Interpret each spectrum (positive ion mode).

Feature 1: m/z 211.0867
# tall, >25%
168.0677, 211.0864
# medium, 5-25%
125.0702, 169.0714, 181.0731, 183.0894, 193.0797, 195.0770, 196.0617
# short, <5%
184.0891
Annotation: Ion formula probably C13H11N2O+. The call may need more than this one scan. Elutes at 33 s.

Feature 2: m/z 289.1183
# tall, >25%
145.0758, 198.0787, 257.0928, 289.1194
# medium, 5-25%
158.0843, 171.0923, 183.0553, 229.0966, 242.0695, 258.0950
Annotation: Ion formula probably C15H17N2O4+. Confidence 0.60. Elutes at 188 s.
Annotated peaks: 289.1194 = C15H17N2O4+ precursor; 257.0928 = C14H13N2O3+ (loss of CH4O); 229.0966 = C13H13N2O2+ (loss of C2H4O2); 198.0787 = C12H10N2O+•; 183.0553 = C11H7N2O+; 171.0923 = C11H11N2+; 145.0758 = C9H9N2+

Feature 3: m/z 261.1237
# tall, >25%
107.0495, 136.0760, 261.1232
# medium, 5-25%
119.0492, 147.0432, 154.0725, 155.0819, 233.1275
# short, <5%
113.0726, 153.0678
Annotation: Likely cyclo(tyrosyl-prolyl), O=C1NC(Cc2ccc(O)cc2)C(=O)N2CCCC12 or a close isomer (C14H16N2O3, [M+H]+). Class: Carboxylic acids and derivatives. Confidence 0.86. Elutes at 191 s.
Ranked candidates for C14H16N2O3 [M+H]+: cyclo(tyrosyl-prolyl), O=C1NC(Cc2ccc(O)cc2)C(=O)N2CCCC12: 0.86; not listed: 0.14
Annotated peaks: 261.1232 = C14H17N2O3+ precursor; 233.1275 = C13H17N2O2+ (loss of CO); 155.0819 = C7H11N2O2+; 147.0432 = C9H7O2+; 136.0760 = C8H10NO+; 119.0492 = C8H7O+; 107.0495 = C7H7O+

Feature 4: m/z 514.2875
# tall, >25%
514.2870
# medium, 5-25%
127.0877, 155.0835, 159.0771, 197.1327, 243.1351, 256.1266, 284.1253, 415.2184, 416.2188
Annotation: Ion C23H40N5O8+, likely [M+H]+ of C23H39N5O8; structure open. Confidence 0.93. Elutes at 213 s.
Annotated peaks: 514.2870 = C23H40N5O8+ precursor; 416.2188 = C22H30N3O5+ (loss of CH10N2O3); 415.2184 = C18H31N4O7+ (loss of C5H9NO); 284.1253 = C12H18N3O5+; 243.1351 = C11H19N2O4+; 197.1327 = C15H17+; 159.0771 = C6H11N2O3+

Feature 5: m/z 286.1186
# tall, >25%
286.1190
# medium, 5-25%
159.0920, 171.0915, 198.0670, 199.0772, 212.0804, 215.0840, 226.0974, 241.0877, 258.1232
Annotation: Mass differences fit CO to 258.1232, C2H4O2 to 226.0974. Small ions: 171.0915 C11H11N2+, 159.0920 C10H11N2+. Possible markers: 159.0920 (tryptophan immonium). Formula: undetermined. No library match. Elutes at 220 s.

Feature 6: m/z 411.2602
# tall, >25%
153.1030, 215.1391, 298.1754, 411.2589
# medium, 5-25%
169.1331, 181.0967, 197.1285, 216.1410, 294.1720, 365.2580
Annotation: Ion C20H35N4O5+, likely [M+H]+ of C20H34N4O5; structure open. Confidence 0.84. Elutes at 222 s.
Annotated peaks: 411.2589 = C20H35N4O5+ precursor; 298.1754 = C14H24N3O4+; 294.1720 = C19H22N2O+•; 215.1391 = C10H19N2O3+; 197.1285 = C10H17N2O2+; 181.0967 = C9H13N2O2+; 169.1331 = C9H17N2O+; 153.1030 = C8H13N2O+

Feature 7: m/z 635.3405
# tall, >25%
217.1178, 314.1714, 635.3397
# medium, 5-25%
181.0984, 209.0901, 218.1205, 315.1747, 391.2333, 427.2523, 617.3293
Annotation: Ion C30H47N6O9+, likely [M+H]+ of C30H46N6O9; structure open. Confidence 0.90. Elutes at 226 s.
Ranked candidates for C30H46N6O9 [M+H]+: CC(C)CC(NC(=O)C1CCCN1C(=O)C1CCC(=O)N1)C(=O)N1CCCC1C(=O)N1CCCC1C(=O)NC(C(=O)O)C(C)O (in silico): 0.13; CCC(C)C(NC(=O)C1CCCN1C(=O)C1CCC(=O)N1)C(=O)N1CCCC1C(=O)N1CCCC1C(=O)NC(C(=O)O)C(C)O (in silico): 0.03; not listed: 0.84
Annotated peaks: 635.3397 = C30H47N6O9+ precursor; 617.3293 = C30H45N6O8+ (loss of H2O); 427.2523 = C15H35N6O8+; 314.1714 = C14H24N3O5+; 217.1178 = C9H17N2O4+

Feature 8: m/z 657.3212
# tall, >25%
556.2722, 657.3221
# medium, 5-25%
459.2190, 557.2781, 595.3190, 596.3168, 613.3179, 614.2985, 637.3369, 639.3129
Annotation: Ion C30H46N6NaO9+, likely [M+Na]+ of C30H46N6O9; structure open. Another ion of the same compound would help confirm this. Confidence 0.87. Elutes at 227 s.
Annotated peaks: 657.3221 = C30H46N6NaO9+ precursor; 639.3129 = C30H44N6NaO8+ (loss of H2O); 556.2722 = C26H39N5NaO7+

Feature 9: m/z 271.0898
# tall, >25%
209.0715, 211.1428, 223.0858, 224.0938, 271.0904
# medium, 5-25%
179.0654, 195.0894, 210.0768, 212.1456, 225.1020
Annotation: Ion formula probably C15H15N2OS+. Confidence 0.51. Elutes at 227 s.
Annotated peaks: 271.0904 = C15H15N2OS+ precursor; 225.1020 = C14H13N2O+ (loss of CH2S); 224.0938 = C14H12N2O+•; 223.0858 = C14H11N2O+ (loss of CH4S); 209.0715 = C13H9N2O+ (loss of C2H6S)

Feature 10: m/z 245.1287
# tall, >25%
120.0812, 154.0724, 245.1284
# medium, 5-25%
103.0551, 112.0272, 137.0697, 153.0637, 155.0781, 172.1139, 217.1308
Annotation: Ion formula probably C14H17N2O2+. The call may need more than this one scan. Elutes at 234 s.

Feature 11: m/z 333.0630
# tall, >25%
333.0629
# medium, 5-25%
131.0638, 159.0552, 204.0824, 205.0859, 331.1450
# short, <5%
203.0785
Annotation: The ion is C12H14N4NaO4S+. Another ion of the same compound would help confirm this. Elutes at 289 s.

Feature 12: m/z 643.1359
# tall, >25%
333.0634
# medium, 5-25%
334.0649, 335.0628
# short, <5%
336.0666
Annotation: Ion formula probably C24H28N8NaO8S2+. Confidence 0.79. Elutes at 290 s.

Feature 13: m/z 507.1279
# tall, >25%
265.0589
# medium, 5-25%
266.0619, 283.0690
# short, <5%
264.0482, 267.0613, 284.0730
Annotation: Candidate ion formulas, none certain: C22H23N2O12+ 0.08. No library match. Elutes at 319 s.

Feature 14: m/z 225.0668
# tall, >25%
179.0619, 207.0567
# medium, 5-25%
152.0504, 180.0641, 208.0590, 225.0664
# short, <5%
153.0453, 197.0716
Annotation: Ion formula probably C13H9N2O2+. The call may need more than this one scan. Elutes at 324 s.

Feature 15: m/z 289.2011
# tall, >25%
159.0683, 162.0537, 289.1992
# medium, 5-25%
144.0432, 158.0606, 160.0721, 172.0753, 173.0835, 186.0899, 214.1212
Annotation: Ion formula probably C18H26NO2+. What was isolated is the M+1 isotope of that ion. Confidence 0.62. Elutes at 430 s.

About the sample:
Organisms in the study include: Pseudomonas, Stenotrophomonas, Achromobacter
MS platform: maXis
Material: bacterial culture
Health: cystic fibrosis lung isolate
Project: MicrobialIsolates CFlungs
